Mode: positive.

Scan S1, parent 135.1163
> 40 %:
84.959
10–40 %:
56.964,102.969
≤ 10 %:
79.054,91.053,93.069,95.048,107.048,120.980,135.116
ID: Tentative composition C10H15+. Another ion of the same compound would help confirm this. Some main peaks are unassigned, so the spectrum may be mixed. Observed at 2.7 min.

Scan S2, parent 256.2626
> 40 %:
256.262 [C16H34NO+ precursor]
10–40 %:
57.069 [C4H9+],88.075 [C4H10NO+],102.090 [C5H12NO+]
≤ 10 %:
53.004,55.054 [C4H7+],56.964,67.054 [C5H7+],69.069 [C5H9+],71.085 [C5H11+],74.059 [C3H8NO+],81.069 [C6H9+],83.085 [C6H11+],84.959,107.084 [C8H11+],113.005,116.106 [C6H14NO+],142.933,194.047,238.038,248.155
ID: Likely Palmitamide, CCCCCCCCCCCCCCCC(N)=O or a close isomer (C16H33NO, [M+H]+). Class: Fatty Acyls. Estimated probability 0.84. Observed at 2.7 min.
Structure candidates for C16H33NO [M+H]+, most likely first: 84% Palmitamide, CCCCCCCCCCCCCCCC(N)=O; 16% other

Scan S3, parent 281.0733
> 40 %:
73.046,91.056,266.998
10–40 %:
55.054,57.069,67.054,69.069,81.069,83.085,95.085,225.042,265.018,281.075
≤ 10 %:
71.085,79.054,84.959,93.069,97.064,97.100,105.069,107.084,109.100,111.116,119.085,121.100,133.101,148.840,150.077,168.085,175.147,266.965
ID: Likely siloxane background ion. Estimated probability 0.95. Observed at 2.7 min.

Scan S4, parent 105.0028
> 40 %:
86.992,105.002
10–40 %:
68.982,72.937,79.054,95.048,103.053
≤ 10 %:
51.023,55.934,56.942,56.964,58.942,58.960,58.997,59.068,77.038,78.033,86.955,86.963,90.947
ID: Losses from the precursor: H2O to 86.992, 2 H2O to 68.982. Observed at 2.7 min.

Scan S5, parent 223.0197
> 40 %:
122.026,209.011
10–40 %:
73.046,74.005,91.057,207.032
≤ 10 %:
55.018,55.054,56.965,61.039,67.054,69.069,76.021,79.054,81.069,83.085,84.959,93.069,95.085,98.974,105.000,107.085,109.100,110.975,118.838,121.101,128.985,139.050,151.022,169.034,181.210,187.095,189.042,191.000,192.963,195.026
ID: Tentative composition C6H11N2O3S2+. The call may need more than this one scan. Some main peaks are unassigned, so the spectrum may be mixed. Observed at 2.7 min.

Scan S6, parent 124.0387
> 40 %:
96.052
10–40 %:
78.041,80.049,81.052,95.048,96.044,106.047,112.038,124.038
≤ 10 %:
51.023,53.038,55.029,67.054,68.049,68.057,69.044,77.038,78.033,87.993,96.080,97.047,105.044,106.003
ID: Tentative composition C6H6NO2+. A better scan would help confirm this. Some main peaks are unassigned, so the spectrum may be mixed. Observed at 2.7 min.

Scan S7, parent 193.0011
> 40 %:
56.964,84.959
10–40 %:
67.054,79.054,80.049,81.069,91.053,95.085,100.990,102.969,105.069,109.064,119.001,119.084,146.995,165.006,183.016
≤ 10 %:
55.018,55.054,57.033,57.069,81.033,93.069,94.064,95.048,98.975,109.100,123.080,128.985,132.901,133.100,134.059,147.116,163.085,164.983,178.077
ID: Likely calcium adduct ion: CaC4H9O6+. Estimated probability 0.77. Observed at 2.7 min.

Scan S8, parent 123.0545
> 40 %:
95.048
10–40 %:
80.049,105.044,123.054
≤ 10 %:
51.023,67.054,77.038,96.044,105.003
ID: The ion is C6H7N2O+. Observed at 2.7 min.

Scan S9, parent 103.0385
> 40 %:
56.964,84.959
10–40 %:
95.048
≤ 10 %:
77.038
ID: Tentative composition C4H7O3+. Another ion of the same compound would help confirm this. Some main peaks are unassigned, so the spectrum may be mixed. Observed at 2.6 min.

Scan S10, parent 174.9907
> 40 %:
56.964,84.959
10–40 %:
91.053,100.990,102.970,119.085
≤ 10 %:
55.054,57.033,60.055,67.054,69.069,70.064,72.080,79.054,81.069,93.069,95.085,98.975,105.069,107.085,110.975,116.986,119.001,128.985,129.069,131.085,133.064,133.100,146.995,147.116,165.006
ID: Likely calcium adduct ion: CaC4H7O5+. A better scan would help confirm this. Estimated probability 0.91. Observed at 2.6 min.

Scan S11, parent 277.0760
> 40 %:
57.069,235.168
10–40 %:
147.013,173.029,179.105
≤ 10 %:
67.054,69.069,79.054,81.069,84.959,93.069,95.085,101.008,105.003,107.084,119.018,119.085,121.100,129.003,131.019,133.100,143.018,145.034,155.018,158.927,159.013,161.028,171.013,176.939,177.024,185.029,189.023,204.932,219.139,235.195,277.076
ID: Fragments with one fitting formula: 57.069 C4H9+. Observed at 2.7 min.

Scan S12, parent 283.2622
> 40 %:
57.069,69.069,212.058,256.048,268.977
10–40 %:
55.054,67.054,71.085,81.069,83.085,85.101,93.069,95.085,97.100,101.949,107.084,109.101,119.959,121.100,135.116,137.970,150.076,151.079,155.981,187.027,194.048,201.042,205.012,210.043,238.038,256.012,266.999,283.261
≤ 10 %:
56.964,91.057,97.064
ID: C18H35O2+; most likely C18H34O2 as [M+H]+. No structure assigned. Some main peaks are unassigned, so the spectrum may be mixed. Observed at 2.6 min.

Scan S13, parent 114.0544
> 40 %:
68.049 [C4H6N+],72.044 [C3H6NO+],114.054 [C5H8NO2+ precursor]
10–40 %:
55.017 [C3H3O+],69.069,70.028 [C3H4NO+],70.064 [C4H8N+],71.032,86.059 [C4H8NO+],86.071,96.043 [C5H6NO+],97.011
≤ 10 %:
54.033,55.054 [C4H7+],56.049 [C3H6N+],56.964,57.069,58.028 [C2H4NO+],58.065 [C3H8N+],58.995,60.044,62.929,69.016,69.033 [C4H5O+],72.080,73.103,79.054,82.028,84.080,86.096,96.007,96.080,97.065,104.081,109.865
ID: C5H8NO2+; most likely C5H7NO2 as [M+H]+. No structure assigned. Estimated probability 0.86. Observed at 2.7 min.

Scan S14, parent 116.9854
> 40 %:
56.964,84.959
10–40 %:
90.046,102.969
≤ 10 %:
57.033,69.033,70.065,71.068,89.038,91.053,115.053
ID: Likely inorganic or metal-containing ion. Estimated probability 0.80. Observed at 2.6 min.

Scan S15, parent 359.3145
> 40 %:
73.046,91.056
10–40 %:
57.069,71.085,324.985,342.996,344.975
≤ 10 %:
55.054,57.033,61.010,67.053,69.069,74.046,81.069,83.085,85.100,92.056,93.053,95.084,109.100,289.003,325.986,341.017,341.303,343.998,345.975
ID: The ion is C21H43O4+. Some main peaks are unassigned, so the spectrum may be mixed. Observed at 2.7 min.

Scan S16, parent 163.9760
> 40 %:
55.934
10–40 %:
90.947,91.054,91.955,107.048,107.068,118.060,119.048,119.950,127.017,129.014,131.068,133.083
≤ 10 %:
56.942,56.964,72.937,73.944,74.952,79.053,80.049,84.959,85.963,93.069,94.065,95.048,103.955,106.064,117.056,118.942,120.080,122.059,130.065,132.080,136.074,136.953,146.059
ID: Likely iron adduct ion: FeC3H8O4+. Estimated probability 0.94. Observed at 2.6 min.

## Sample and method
Organism or sample type: Homo sapiens
Mass spectrometer: Orbitrap Fusion Lumos
Extract: cold ethanol protein precipitation
Material: plasma (NIST RM 8231 suite)
Group: suite 2 material B
Method: C18 HSS T3, positive mode
Study: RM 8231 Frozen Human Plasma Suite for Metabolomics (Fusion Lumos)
